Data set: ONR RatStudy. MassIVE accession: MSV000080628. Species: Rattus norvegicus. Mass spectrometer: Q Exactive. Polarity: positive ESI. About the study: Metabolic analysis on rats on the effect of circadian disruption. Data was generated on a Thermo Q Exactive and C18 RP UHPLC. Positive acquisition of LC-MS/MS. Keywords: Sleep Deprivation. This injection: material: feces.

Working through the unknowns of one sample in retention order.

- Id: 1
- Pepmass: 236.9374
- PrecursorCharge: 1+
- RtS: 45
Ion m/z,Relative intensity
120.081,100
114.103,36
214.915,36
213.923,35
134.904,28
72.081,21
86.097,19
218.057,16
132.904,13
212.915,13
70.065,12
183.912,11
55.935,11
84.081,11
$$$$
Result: Likely iron adduct ion: FeC4H7NO5S+. (p = 0.80)

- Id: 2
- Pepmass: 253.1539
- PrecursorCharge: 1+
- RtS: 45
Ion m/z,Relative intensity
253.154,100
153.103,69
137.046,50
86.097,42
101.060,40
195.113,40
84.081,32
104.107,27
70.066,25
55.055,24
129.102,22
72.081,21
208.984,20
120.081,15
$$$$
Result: Likely formula C13H20N2O3 ([M+H]+, ion C13H21N2O3+). (p = 0.71).
Fragment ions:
m/z 253.154 C13H21N2O3+ precursor
m/z 195.113 C10H15N2O2+ (loss of C3H6O)
m/z 153.103 C8H13N2O+
m/z 137.046 C7H7NO2+•
m/z 129.102 C6H13N2O+
m/z 120.081 C8H10N+
m/z 104.107 C5H14NO+
m/z 101.060 C5H9O2+
m/z 86.097 C5H12N+
m/z 84.081 C5H10N+
m/z 72.081 C4H10N+
m/z 70.066 C4H8N+
m/z 55.055 C4H7+

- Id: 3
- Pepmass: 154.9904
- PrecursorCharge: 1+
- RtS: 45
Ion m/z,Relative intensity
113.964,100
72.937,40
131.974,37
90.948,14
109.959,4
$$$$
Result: Likely inorganic or metal-containing ion. (p = 0.80)

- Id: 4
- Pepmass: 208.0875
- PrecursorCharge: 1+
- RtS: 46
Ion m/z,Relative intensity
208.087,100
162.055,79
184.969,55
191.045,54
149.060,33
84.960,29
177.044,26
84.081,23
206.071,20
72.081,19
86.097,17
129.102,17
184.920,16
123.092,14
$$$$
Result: Neutral losses: CH5N to 177.044.

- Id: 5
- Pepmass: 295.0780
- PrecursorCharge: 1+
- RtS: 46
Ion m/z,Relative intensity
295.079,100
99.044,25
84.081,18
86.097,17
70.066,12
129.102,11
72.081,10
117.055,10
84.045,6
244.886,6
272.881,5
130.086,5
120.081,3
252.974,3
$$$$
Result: Small ions: 117.055 C5H9O3+, 86.097 C5H12N+, 84.081 C5H10N+, 84.045 C4H6NO+, 72.081 C4H10N+, 70.066 C4H8N+. Possible markers: 86.097 (leucine or isoleucine immonium), 84.081 (lysine or pipecolate immonium), 84.045 (glutamate or glutamine fragment). Formula candidates: C10H19N2O4S2+ (75% of fragment height); C9H15N2O9+ (75% of fragment height).

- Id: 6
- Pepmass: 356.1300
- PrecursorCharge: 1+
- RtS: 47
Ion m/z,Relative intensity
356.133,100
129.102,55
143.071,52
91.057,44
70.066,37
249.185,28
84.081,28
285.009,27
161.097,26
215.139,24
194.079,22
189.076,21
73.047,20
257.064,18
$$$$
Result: Best ion formula, uncertain: C14H23NNaO8+. Another ion of the same compound would help confirm this. (p = 0.54).
Fragment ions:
m/z 356.133 C14H23NNaO8+ precursor
m/z 257.064 C9H14NaO7+ (loss of C5H9NO)
m/z 194.079 C8H13NNaO3+
m/z 189.076 C8H13O5+
m/z 161.097 C11H13O+
m/z 143.071 C7H11O3+
m/z 84.081 C5H10N+
m/z 70.066 C4H8N+

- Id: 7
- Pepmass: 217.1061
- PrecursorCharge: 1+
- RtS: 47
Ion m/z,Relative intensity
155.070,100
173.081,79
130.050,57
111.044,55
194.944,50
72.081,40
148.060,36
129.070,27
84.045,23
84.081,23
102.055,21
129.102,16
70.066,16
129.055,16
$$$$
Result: Best ion formula, uncertain: C9H14N4NaO+.

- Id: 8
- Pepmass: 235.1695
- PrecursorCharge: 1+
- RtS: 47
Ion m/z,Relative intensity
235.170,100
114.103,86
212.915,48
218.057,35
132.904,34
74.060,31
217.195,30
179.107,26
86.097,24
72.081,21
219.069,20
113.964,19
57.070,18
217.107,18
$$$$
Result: Neutral losses: C4H8 to 179.107. Small ions: 86.097 C5H12N+, 72.081 C4H10N+, 57.070 C4H9+. Possible markers: 86.097 (leucine or isoleucine immonium).

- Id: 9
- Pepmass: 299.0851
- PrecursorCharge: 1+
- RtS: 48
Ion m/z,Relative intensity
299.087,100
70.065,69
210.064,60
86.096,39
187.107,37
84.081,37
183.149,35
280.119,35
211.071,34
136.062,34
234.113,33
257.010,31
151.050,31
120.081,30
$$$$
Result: Likely formula C12H14N2O7 ([M+H]+, ion C12H15N2O7+). (p = 0.74).
Possible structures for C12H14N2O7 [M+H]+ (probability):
O=C(O)C1=NC(C(=O)O)CC(C=CNC(CO)C(=O)O)=C1 (in silico) (22%)
other (78%)
Fragment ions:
m/z 299.087 C12H15N2O7+ precursor
m/z 211.071 C9H11N2O4+ (loss of C3H4O3)
m/z 210.064 C9H10N2O4+•
m/z 151.050 C7H7N2O2+
m/z 120.081 C8H10N+
m/z 84.081 C5H10N+
m/z 70.065 C4H8N+

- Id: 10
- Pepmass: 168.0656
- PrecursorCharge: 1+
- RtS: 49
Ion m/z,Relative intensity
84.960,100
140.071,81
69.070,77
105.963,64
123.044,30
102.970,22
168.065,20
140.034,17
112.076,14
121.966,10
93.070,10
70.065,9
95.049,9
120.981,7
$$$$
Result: Best ion formula, uncertain: C8H10NO3+. (p = 0.50).
Fragment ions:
m/z 168.065 C8H10NO3+ precursor
m/z 140.071 C7H10NO2+ (loss of CO)
m/z 140.034 C6H6NO3+ (loss of C2H4)
m/z 123.044 C7H7O2+ (loss of CH3NO)
m/z 112.076 C6H10NO+ (loss of C2O2)
m/z 95.049 C6H7O+ (loss of C2H3NO2)
m/z 93.070 C7H9+ (loss of CHNO3)
m/z 70.065 C4H8N+ (loss of C4H2O3)
m/z 69.070 C5H9+ (loss of C3HNO3)

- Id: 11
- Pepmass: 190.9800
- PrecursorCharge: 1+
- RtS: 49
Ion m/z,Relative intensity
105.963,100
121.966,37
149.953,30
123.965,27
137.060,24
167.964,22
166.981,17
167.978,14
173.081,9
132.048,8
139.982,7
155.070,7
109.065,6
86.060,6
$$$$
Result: Likely inorganic or metal-containing ion. (p = 0.80)

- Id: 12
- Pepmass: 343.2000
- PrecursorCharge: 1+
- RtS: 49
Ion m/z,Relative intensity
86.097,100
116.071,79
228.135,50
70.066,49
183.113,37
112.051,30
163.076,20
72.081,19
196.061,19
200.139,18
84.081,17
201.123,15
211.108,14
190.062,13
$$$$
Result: Small ions: 116.071 C5H10NO2+, 86.097 C5H12N+, 84.081 C5H10N+, 72.081 C4H10N+, 70.066 C4H8N+. Possible markers: 86.097 (leucine or isoleucine immonium), 84.081 (lysine or pipecolate immonium), 70.066 (proline immonium).

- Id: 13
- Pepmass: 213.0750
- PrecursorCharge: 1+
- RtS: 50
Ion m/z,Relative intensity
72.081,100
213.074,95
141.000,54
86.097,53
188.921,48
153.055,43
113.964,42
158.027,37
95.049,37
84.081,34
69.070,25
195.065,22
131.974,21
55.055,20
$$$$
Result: Neutral losses: H2O to 195.065, C2H4O2 to 153.055. Small ions: 69.070 C5H9+, 55.055 C4H7+.

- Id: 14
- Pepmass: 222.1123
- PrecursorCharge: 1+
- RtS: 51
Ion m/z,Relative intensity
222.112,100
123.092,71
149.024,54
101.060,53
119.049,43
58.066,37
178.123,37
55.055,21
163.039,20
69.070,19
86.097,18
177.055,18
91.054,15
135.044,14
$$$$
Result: Likely formula C12H15NO3 ([M+H]+, ion C12H16NO3+). (p = 0.83).
Fragment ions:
m/z 222.112 C12H16NO3+ precursor
m/z 178.123 C11H16NO+ (loss of CO2)
m/z 177.055 C10H9O3+ (loss of C2H7N)
m/z 163.039 C9H7O3+ (loss of C3H9N)
m/z 149.024 C8H5O3+ (loss of C4H11N)
m/z 135.044 C8H7O2+ (loss of C4H9NO)
m/z 119.049 C8H7O+
m/z 101.060 C5H9O2+
m/z 91.054 C7H7+
m/z 86.097 C5H12N+
m/z 69.070 C5H9+
m/z 58.066 C3H8N+
m/z 55.055 C4H7+

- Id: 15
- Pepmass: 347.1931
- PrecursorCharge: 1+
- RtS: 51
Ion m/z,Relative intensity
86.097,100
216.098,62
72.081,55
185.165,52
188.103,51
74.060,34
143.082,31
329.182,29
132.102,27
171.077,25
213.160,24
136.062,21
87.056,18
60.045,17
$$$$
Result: [M+H]+ of C14H26N4O6; a weak lead is Ser-Gln-Ile, CCC(C)C(NC(=O)C(CCC(N)=O)NC(=O)C(N)CO)C(=O)O or something close to it. (p = 0.51).
Possible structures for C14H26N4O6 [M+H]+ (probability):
Ser-Gln-Ile, CCC(C)C(NC(=O)C(CCC(N)=O)NC(=O)C(N)CO)C(=O)O (12%)
Gln-Ser-Ile, CCC(C)C(NC(=O)C(CO)NC(=O)C(N)CCC(N)=O)C(=O)O (5%)
Ser-Gln-Leu, CC(C)CC(NC(=O)C(CCC(N)=O)NC(=O)C(N)CO)C(=O)O (4%)
Gln-Ser-Leu, CC(C)CC(NC(=O)C(CO)NC(=O)C(N)CCC(N)=O)C(=O)O (3%)
other (76%)
Fragment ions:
m/z 329.182 C14H25N4O5+ (loss of H2O)
m/z 216.098 C8H14N3O4+
m/z 213.160 C11H21N2O2+
m/z 188.103 C7H14N3O3+
m/z 185.165 C10H21N2O+
m/z 171.077 C7H11N2O3+
m/z 143.082 C6H11N2O2+
m/z 132.102 C6H14NO2+
m/z 87.056 C3H7N2O+
m/z 86.097 C5H12N+
m/z 74.060 C3H8NO+
m/z 72.081 C4H10N+
m/z 60.045 C2H6NO+
